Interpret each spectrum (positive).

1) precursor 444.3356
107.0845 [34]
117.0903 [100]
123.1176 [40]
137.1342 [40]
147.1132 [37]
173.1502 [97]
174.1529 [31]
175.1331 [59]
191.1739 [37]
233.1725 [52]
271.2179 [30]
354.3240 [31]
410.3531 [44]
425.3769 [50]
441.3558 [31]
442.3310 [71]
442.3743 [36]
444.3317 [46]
Fragments with one fitting formula: 123.1176 C9H15+. RT 494 s.

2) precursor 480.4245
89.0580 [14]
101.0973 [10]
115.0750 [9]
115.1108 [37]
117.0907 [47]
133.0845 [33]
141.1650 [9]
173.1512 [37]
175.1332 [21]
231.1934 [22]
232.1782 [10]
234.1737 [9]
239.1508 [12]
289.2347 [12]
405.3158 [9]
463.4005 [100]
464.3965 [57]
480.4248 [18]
Tentative composition C26H58NO6+. This scan alone may not settle the call. Estimated probability 0.67. RT 502 s.
Peaks: 480.4248: C26H58NO6+ precursor; 464.3965: C25H54NO6+; 463.4005: C26H55O6+; 175.1332: C9H19O3+; 117.0907: C6H13O2+; 115.1108: C7H15O+; 115.0750: C6H11O2+

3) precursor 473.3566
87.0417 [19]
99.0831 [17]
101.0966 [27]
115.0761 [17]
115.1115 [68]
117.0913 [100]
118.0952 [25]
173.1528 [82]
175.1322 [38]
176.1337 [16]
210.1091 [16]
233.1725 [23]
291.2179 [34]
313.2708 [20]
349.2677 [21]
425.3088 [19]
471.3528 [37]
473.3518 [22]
Fragments with one fitting formula: 117.0913 C6H13O2+, 115.0761 C6H11O2+, 101.0966 C6H13O+. RT 506 s.

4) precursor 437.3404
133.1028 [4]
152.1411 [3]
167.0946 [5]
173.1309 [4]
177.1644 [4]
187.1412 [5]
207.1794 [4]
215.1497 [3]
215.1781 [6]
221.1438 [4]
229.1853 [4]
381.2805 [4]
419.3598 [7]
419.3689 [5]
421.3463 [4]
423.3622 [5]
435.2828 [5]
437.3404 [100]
Tentative composition C30H45O2+. This scan alone may not settle the call. RT 508 s.

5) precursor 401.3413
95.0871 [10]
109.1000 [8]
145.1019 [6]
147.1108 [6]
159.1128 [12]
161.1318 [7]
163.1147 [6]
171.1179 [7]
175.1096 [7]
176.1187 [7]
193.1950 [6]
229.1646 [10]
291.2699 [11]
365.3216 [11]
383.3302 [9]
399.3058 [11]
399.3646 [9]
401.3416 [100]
Ion formula C27H45O2+; adduct and structure open. RT 511 s.

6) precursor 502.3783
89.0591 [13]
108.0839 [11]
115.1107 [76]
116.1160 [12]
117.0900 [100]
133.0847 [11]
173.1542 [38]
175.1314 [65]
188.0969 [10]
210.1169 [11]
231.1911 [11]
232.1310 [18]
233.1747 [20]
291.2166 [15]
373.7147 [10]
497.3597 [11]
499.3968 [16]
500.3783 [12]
Fragments with one fitting formula: 173.1542 C10H21O2+, 89.0591 C4H9O2+. RT 518 s.

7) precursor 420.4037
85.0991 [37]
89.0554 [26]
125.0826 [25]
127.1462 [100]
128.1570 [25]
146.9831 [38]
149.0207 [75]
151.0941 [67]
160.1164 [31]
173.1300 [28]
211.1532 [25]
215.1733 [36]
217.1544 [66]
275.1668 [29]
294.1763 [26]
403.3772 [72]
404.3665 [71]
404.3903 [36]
Tentative composition C24H54NO4+. This scan alone may not settle the call. Much of the strong signal is not assigned to this ion. RT 540 s.

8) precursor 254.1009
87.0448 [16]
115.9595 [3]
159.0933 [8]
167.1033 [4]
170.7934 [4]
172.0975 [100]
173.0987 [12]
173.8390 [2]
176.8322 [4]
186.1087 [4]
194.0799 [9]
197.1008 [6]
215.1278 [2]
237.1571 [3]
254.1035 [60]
Fragments with one fitting formula: 172.0975 C8H14NO3+, 87.0448 C4H7O2+. Formula candidates: C12H16NO5+ (score 0.24, explains 39%). RT 579 s.

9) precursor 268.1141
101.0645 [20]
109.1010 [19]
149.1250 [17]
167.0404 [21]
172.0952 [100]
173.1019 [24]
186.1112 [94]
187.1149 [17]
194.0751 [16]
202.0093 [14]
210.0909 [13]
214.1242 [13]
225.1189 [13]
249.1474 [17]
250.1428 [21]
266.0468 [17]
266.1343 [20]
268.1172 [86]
Tentative composition C11H19NNaO5+. This scan alone may not settle the call. RT 588 s.

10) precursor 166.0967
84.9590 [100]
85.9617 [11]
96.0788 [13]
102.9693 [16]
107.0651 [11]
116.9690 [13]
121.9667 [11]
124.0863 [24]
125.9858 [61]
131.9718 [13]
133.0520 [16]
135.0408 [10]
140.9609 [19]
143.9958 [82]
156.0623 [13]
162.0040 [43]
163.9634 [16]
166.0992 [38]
Mass differences fit C2H2O to 124.0863. Fragments with one fitting formula: 124.0863 C6H10N3+. RT 599 s.

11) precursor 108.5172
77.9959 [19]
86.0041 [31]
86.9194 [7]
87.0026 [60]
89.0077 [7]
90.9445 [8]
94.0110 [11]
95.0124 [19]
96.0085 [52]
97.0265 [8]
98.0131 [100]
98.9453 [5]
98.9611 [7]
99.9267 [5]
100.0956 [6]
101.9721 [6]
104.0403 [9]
Unknown. RT 600 s.

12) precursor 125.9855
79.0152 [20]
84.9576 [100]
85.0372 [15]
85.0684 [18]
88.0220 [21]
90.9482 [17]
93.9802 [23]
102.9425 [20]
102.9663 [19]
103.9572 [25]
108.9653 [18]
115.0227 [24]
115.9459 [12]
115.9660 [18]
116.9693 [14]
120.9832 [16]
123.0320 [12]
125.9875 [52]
Reads as inorganic or metal-containing ion. This scan alone may not settle the call. Estimated probability 0.55. RT 600 s.

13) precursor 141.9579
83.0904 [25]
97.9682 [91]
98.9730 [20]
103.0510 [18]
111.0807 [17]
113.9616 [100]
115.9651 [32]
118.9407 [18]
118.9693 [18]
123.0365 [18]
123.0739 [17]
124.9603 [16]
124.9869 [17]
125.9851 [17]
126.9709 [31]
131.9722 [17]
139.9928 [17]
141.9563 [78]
Tentative composition C2HNNaO3S+. This scan alone may not settle the call. Much of the strong signal is not assigned to this ion. RT 600 s.

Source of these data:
Listed for the study as a whole: Homo sapiens, environmental samples
Instrument: maXis
Preparation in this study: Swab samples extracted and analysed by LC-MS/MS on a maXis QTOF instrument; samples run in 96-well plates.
Sample metadata: material: house floor surface
Data set: Amazon skin and environmental samples
